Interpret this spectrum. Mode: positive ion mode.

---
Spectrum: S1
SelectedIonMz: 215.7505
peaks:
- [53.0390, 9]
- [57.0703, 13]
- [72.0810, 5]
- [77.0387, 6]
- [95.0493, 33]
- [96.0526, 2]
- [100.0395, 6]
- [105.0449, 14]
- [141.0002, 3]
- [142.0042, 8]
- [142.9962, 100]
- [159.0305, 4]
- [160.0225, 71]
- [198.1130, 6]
No confident formula. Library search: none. The spectrum may be mixed. RT = 3.1 min CE 30.

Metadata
Organism: Arabidopsis thaliana
MS platform: Thermo Q Exactive HF hybrid Orbitrap
Sample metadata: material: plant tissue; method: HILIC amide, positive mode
Study: Arabidopsis Nit1 knockout metabolomics
Repository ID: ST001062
